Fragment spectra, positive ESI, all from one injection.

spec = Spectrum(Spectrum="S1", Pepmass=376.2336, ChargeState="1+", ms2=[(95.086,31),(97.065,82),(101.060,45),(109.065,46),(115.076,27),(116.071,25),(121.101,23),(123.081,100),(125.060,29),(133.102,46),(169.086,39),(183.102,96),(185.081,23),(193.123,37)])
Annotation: Best ion formula, uncertain: C18H34NO7+. Observed at 2.5 min.
Annotated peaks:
  193.123: C12H17O2+
  185.081: C9H13O4+
  183.102: C10H15O3+
  169.086: C9H13O3+
  133.102: C10H13+
  125.060: C7H9O2+
  116.071: C5H10NO2+
  115.076: C6H11O2+
  109.065: C7H9O+
  101.060: C5H9O2+
  97.065: C6H9O+
  95.086: C7H11+

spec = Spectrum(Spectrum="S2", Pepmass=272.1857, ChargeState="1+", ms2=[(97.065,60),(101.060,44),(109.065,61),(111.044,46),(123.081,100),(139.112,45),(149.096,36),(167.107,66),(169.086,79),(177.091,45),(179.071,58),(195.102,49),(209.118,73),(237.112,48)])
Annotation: C14H26NO4+; most likely C14H22O4 as [M+NH4]+. No structure assigned. A better scan would help confirm this. Observed at 2.6 min.
Annotated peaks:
  209.118: C12H17O3+ (C2H9NO lost)
  195.102: C11H15O3+ (C3H11NO lost)
  177.091: C11H13O2+ (C3H13NO2 lost)
  169.086: C9H13O3+
  167.107: C10H15O2+
  149.096: C10H13O+
  139.112: C9H15O+
  111.044: C6H7O2+
  109.065: C7H9O+
  101.060: C5H9O2+
  97.065: C6H9O+

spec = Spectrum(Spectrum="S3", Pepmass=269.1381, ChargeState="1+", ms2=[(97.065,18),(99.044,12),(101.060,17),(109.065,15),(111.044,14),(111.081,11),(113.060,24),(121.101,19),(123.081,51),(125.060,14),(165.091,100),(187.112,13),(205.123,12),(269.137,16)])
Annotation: The ion is C14H21O5+. A better scan would help confirm this. Observed at 2.9 min.
Annotated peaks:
  269.137: precursor
  205.123: C13H17O2+ (CH2O2 + H2O lost)
  187.112: C13H15O+ (CH6O4 lost)
  165.091: C10H13O2+
  125.060: C7H9O2+
  113.060: C6H9O2+
  111.081: C7H11O+
  111.044: C6H7O2+
  109.065: C7H9O+
  101.060: C5H9O2+
  99.044: C5H7O2+
  97.065: C6H9O+

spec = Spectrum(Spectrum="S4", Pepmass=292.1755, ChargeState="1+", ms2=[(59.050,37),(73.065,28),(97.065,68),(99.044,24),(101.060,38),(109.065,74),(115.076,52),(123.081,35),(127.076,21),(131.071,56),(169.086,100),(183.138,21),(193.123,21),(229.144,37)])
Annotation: C13H26NO6+; most likely C13H22O6 as [M+NH4]+. No structure assigned. Observed at 2.7 min.
Annotated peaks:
  229.144: C12H21O4+ (CH5NO2 lost)
  193.123: C12H17O2+ (CH9NO4 lost)
  183.138: C11H19O2+
  131.071: C6H11O3+
  127.076: C7H11O2+
  115.076: C6H11O2+
  109.065: C7H9O+
  101.060: C5H9O2+
  99.044: C5H7O2+
  97.065: C6H9O+
  73.065: C4H9O+
  59.050: C3H7O+

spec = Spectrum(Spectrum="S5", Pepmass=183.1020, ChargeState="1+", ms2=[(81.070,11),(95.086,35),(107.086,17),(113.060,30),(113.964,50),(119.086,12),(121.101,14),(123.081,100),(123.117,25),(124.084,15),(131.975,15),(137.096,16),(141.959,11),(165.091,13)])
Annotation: C10H15O3+; most likely C10H14O3 as [M+H]+. No structure assigned. Observed at 2.9 min.
Annotated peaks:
  165.091: C10H13O2+ (H2O lost)
  119.086: C9H11+ (CH2O2 + H2O lost)
  113.060: C6H9O2+ (C4H6O lost)
  107.086: C8H11+ (C2H4O3 lost)
  95.086: C7H11+ (C3H4O3 lost)
  81.070: C6H9+

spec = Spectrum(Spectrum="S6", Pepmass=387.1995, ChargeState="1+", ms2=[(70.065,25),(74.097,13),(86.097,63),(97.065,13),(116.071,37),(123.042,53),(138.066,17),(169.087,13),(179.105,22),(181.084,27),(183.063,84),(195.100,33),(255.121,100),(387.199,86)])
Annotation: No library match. Formula: undetermined. Small ions: 169.087 C9H13O3+, 116.071 C5H10NO2+, 97.065 C6H9O+, 86.097 C5H12N+, 74.097 C4H12N+, 70.065 C4H8N+. Possible markers: 86.097 (leucine or isoleucine immonium), 70.065 (proline immonium). Observed at 2.6 min.

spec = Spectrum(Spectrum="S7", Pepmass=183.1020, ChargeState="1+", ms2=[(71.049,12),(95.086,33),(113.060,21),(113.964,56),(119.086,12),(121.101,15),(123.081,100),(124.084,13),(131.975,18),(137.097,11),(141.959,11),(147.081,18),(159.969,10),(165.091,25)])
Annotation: C10H15O3+; most likely C10H14O3 as [M+H]+. No structure assigned. Observed at 2.5 min.
Annotated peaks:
  165.091: C10H13O2+ (H2O lost)
  147.081: C10H11O+ (2 H2O lost)
  119.086: C9H11+ (CH2O2 + H2O lost)
  113.060: C6H9O2+ (C4H6O lost)
  95.086: C7H11+ (C3H4O3 lost)
  71.049: C4H7O+

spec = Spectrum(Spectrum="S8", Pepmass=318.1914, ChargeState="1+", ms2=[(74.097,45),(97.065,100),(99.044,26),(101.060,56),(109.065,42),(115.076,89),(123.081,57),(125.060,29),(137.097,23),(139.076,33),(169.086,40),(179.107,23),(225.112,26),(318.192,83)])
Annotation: Best ion formula, uncertain: C15H28NO6+. Observed at 2.4 min.
Annotated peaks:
  318.192: precursor
  225.112: C12H17O4+ (C3H11NO2 lost)
  169.086: C9H13O3+
  139.076: C8H11O2+
  125.060: C7H9O2+
  115.076: C6H11O2+
  109.065: C7H9O+
  101.060: C5H9O2+
  99.044: C5H7O2+
  97.065: C6H9O+

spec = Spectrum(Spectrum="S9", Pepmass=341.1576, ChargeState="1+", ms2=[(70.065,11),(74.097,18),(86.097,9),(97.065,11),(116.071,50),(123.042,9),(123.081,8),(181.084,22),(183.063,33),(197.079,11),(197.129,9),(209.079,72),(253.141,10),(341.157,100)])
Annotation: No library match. Formula: undetermined. Small ions: 116.071 C5H10NO2+, 97.065 C6H9O+, 86.097 C5H12N+, 74.097 C4H12N+, 70.065 C4H8N+. Possible markers: 70.065 (proline immonium). Observed at 2.7 min.

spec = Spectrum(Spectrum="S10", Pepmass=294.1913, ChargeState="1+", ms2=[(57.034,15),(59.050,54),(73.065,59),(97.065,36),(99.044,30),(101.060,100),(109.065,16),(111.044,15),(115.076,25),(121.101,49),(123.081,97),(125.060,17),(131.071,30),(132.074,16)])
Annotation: C13H28NO6+; most likely C13H24O6 as [M+NH4]+. No structure assigned. Observed at 2.7 min.
Annotated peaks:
  131.071: C6H11O3+
  125.060: C7H9O2+
  115.076: C6H11O2+
  111.044: C6H7O2+
  109.065: C7H9O+
  101.060: C5H9O2+
  99.044: C5H7O2+
  97.065: C6H9O+
  73.065: C4H9O+
  59.050: C3H7O+
  57.034: C3H5O+

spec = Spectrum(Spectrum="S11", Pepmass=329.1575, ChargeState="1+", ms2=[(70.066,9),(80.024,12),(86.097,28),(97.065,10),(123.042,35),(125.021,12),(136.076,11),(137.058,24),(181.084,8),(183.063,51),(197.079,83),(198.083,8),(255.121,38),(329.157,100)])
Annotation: [M+Na]+ of C15H22N4O3; a weak lead is Feruloyl agmatine, COc1cc(C=CC(=O)NCCCCNC(=N)N)ccc1O or something close to it. Another ion of the same compound would help confirm this. Observed at 2.4 min.
Annotated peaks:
  329.157: precursor
  197.079: C8H11N3O3+•
  183.063: C7H9N3O3+•
  181.084: C8H14NaO3+
  137.058: C6H10NaO2+
  136.076: C8H10NO+
  125.021: C4H6NaO3+
  123.042: C5H8NaO2+
  97.065: C6H9O+
  86.097: C5H12N+
  70.066: C4H8N+

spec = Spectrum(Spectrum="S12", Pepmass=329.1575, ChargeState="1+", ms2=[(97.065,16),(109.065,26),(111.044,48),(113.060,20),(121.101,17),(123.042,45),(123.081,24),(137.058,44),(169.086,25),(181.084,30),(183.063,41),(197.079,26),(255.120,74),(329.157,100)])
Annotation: Best ion formula, uncertain: C14H26NaO7+. A better scan would help confirm this. Observed at 2.9 min.
Annotated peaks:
  329.157: precursor
  255.120: C11H20NaO5+ (C3H6O2 lost)
  197.079: C8H14NaO4+
  183.063: C7H12NaO4+
  181.084: C8H14NaO3+
  169.086: C9H13O3+
  137.058: C6H10NaO2+
  123.042: C5H8NaO2+
  113.060: C6H9O2+
  111.044: C6H7O2+
  109.065: C7H9O+
  97.065: C6H9O+

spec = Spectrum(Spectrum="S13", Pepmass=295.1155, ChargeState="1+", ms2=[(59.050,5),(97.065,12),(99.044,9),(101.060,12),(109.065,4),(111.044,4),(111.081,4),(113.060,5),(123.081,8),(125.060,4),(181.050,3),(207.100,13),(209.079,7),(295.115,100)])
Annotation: Best ion formula, uncertain: C13H20NaO6+. Observed at 2.6 min.
Annotated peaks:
  295.115: precursor
  209.079: C9H14NaO4+ (C4H6O2 lost)
  207.100: C10H16NaO3+ (C3H4O3 lost)
  181.050: C9H9O4+
  125.060: C7H9O2+
  113.060: C6H9O2+
  111.081: C7H11O+
  111.044: C6H7O2+
  109.065: C7H9O+
  101.060: C5H9O2+
  99.044: C5H7O2+
  97.065: C6H9O+
  59.050: C3H7O+

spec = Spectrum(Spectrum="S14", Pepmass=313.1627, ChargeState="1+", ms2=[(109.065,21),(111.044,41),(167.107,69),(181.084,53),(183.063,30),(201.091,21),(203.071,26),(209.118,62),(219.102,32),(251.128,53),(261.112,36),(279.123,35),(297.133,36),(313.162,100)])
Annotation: Best ion formula, uncertain: C14H26NaO6+. Observed at 2.8 min.
Annotated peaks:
  313.162: precursor
  209.118: C12H17O3+
  183.063: C7H12NaO4+
  181.084: C8H14NaO3+
  167.107: C10H15O2+
  111.044: C6H7O2+
  109.065: C7H9O+

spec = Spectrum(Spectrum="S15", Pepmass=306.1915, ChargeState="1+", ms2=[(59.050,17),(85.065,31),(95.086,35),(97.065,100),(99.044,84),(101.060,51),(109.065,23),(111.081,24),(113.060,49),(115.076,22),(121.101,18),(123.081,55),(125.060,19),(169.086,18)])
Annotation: C14H28NO6+; most likely C14H24O6 as [M+NH4]+. No structure assigned. Observed at 2.9 min.
Annotated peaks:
  125.060: C7H9O2+
  115.076: C6H11O2+
  113.060: C6H9O2+
  111.081: C7H11O+
  109.065: C7H9O+
  101.060: C5H9O2+
  99.044: C5H7O2+
  97.065: C6H9O+
  95.086: C7H11+
  85.065: C5H9O+
  59.050: C3H7O+

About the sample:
Organism: Mus musculus
Instrument: Q Exactive
Sample metadata: material: feces; treatment: mono-colonized with Bacteroides uniformis
Title: Mono-Colonized GF Reporter Mice
